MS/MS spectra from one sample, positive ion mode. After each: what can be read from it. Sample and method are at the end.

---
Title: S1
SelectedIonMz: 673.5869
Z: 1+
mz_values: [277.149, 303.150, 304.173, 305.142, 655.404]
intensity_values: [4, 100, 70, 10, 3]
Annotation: The ion is C45H78NaO2+. A better scan would help confirm this. Retention 28.9 min.

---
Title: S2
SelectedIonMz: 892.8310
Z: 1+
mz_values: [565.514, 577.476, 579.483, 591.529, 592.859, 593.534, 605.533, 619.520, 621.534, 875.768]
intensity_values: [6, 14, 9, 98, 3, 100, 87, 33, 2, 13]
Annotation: The ion is C56H110NO6+. A better scan would help confirm this. Retention 28.9 min.

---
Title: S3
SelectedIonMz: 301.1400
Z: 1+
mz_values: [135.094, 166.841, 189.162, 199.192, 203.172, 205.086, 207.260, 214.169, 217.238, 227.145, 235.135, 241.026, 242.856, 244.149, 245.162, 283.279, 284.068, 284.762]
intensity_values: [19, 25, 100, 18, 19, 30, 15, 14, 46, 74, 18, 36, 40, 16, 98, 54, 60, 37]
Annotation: The ion is C16H22NaO4+. A better scan would help confirm this. Retention 28.9 min.

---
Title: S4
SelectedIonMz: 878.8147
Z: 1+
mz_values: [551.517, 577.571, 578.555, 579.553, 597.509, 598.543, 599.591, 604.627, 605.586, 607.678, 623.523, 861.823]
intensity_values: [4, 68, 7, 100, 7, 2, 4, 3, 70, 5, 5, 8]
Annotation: Ion formula probably C55H108NO6+. Retention 28.9 min.

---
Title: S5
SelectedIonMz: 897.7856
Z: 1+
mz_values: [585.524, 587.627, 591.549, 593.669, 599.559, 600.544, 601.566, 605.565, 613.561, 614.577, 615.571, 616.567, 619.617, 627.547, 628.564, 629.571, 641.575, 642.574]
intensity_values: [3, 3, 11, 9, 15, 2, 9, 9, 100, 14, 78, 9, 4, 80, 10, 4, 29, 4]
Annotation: Ion formula probably C56H106NaO6+. A better scan would help confirm this. Retention 29.0 min.

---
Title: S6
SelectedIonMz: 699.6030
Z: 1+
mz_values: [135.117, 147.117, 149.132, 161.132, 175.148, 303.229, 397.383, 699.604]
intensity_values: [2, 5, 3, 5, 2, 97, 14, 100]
label: [null, "C11H15+", null, "C12H17+", null, "C18H32NaO2+", "C29H49+", "C47H80NaO2+ (precursor)"]
Annotation: Likely SE 29:1/18:2, CCCCCC=CCC=CCCCCCCCC(=O)OC1CCC2(C)C(=CCC3C2CCC2(C)C(C(C)CCC(CC)C(C)C)CCC32)C1 or a close isomer (C47H80O2, [M+Na]+). Retention 29.0 min.
Candidates for C47H80O2 [M+Na]+, with the chance of each: SE 29:1/18:2, CCCCCC=CCC=CCCCCCCCC(=O)OC1CCC2(C)C(=CCC3C2CCC2(C)C(C(C)CCC(CC)C(C)C)CCC32)C1 80%; not listed 20%

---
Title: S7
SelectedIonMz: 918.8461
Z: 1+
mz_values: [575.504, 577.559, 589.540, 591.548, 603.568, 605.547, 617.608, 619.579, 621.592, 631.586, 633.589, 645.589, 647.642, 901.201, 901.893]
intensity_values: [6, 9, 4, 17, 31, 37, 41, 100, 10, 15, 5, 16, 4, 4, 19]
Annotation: The ion is C58H112NO6+. A better scan would help confirm this. Retention 29.0 min.

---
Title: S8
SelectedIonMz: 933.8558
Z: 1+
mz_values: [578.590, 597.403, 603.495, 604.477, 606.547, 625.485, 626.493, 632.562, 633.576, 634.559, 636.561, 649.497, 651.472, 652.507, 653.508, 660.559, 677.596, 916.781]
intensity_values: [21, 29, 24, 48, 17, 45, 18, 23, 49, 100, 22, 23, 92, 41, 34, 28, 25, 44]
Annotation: Ion formula probably C58H113N2O6+. A better scan would help confirm this. Retention 29.0 min.

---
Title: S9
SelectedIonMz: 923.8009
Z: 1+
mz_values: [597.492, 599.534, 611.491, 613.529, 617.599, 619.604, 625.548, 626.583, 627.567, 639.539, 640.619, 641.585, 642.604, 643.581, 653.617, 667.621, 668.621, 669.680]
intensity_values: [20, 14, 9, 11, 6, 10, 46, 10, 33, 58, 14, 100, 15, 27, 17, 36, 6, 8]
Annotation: The ion is C58H108NaO6+. Another ion of the same compound would help confirm this. Retention 29.0 min.

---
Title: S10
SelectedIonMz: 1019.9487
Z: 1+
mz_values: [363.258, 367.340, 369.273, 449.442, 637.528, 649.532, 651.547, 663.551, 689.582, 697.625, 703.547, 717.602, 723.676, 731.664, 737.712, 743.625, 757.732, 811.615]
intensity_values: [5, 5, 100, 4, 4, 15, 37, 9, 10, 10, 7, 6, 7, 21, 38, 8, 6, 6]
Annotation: Ion formula probably C72H123O2+. A better scan would help confirm this. Some main peaks are unassigned, so the spectrum may be mixed. Retention 29.1 min.

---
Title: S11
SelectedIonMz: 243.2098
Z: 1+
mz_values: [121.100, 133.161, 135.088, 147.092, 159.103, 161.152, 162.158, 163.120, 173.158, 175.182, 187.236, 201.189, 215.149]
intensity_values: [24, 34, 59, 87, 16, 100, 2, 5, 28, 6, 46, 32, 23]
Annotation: Ion formula probably C18H27+. May be an in-source fragment. Some main peaks are unassigned, so the spectrum may be mixed. Retention 29.2 min.

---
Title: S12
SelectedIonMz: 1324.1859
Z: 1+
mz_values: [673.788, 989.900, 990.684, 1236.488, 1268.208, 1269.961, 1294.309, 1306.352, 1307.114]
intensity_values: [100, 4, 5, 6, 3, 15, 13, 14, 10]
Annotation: Ion formula probably C90H156NaO4+. Another ion of the same compound would help confirm this. Some main peaks are unassigned, so the spectrum may be mixed. Retention 29.3 min.

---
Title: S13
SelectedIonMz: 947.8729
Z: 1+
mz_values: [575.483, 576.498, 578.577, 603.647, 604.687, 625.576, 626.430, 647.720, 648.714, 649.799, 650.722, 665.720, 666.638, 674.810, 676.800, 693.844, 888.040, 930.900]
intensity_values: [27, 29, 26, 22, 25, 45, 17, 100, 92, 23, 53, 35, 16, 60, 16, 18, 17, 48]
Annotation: Ion formula probably C59H115N2O6+. A better scan would help confirm this. Retention 29.3 min.

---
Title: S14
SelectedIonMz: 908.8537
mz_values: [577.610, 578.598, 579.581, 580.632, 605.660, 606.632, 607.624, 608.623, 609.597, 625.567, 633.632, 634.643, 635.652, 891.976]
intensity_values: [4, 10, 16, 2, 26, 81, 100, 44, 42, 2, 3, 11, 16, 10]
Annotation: Ion formula probably C57H112NO6+. What was isolated is the M+2 isotope of that ion. Retention 29.3 min.

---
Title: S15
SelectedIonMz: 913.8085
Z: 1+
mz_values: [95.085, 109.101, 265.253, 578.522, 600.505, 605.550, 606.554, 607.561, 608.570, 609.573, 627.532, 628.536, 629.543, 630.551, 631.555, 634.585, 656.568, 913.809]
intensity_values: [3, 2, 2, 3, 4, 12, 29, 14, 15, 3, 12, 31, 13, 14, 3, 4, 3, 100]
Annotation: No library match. Formula: undetermined. Small ions: 109.101 C8H13+, 95.085 C7H11+. Retention 29.3 min.

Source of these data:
MS platform: LTQ Velos ETD
Study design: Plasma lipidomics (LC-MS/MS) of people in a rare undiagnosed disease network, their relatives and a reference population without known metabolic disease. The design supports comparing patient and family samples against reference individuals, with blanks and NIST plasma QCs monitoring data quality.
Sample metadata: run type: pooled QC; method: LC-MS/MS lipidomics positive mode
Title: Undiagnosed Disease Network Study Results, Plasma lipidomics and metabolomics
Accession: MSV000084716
